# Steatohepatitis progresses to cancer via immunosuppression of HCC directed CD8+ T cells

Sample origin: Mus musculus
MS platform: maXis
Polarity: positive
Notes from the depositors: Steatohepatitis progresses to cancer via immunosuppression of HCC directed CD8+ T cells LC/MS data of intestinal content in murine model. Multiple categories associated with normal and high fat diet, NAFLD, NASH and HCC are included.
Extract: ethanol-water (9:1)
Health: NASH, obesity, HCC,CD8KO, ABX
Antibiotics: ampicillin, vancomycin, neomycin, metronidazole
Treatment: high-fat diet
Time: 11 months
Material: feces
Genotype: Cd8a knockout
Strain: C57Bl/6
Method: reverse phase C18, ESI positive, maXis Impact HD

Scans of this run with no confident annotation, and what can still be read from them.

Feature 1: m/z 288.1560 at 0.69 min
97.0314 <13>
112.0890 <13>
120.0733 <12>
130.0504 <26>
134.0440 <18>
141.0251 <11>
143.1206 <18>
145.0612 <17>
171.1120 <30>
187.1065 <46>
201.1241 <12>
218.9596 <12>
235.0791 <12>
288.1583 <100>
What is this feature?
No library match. Formula: undetermined.

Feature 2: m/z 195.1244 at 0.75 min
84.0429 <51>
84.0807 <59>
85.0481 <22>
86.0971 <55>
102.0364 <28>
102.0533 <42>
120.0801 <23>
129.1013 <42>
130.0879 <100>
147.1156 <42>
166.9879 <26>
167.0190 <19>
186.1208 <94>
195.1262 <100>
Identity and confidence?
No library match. Formula: undetermined. By mass alone: 130.0879 C6H12NO2+, 86.0971 C5H12N+, 84.0807 C5H10N+.

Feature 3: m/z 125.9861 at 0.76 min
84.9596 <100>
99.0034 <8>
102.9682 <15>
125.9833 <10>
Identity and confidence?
Tentative composition C3H6Cl2N+. This scan alone may not settle the call. (p = 0.78).
Fragment ions: 84.9596 CH3Cl2+

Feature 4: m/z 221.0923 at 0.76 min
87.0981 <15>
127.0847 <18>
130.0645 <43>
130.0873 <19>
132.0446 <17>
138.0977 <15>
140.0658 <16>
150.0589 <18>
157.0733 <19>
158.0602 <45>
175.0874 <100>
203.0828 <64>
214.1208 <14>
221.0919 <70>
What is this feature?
Ion C11H13N2O3+, likely [M+H]+ of C11H12N2O3; structure open. (p = 0.83).
Fragment ions: 221.0919 precursor | 203.0828 C11H11N2O2+ | 175.0874 C10H11N2O+ | 158.0602 C10H8NO+ | 132.0446 C8H6NO+ | 130.0645 C9H8N+

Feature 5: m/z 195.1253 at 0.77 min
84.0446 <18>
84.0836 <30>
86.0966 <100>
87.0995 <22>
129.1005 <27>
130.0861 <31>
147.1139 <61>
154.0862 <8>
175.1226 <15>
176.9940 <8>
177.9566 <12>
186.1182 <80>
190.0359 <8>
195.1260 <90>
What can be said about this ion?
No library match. Formula: undetermined. By mass alone: 86.0966 C5H12N+, 84.0446 C4H6NO+.

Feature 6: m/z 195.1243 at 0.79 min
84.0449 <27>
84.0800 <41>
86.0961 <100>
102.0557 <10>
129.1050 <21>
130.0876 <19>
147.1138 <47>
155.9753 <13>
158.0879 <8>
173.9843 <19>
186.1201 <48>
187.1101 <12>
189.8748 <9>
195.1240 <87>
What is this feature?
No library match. Formula: undetermined. By mass alone: 130.0876 C6H12NO2+, 86.0961 C5H12N+, 84.0800 C5H10N+, 84.0449 C4H6NO+.

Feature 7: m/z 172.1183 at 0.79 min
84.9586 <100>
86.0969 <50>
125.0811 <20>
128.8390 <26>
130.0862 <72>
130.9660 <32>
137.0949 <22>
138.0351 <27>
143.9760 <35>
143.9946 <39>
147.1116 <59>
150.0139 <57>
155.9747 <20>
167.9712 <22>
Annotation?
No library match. Formula: undetermined.

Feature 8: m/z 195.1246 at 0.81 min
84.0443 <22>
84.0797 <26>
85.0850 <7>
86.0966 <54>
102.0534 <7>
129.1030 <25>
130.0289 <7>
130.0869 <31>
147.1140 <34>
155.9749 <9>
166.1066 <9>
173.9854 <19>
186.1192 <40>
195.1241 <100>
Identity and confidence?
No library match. Formula: undetermined. By mass alone: 86.0966 C5H12N+, 84.0797 C5H10N+.
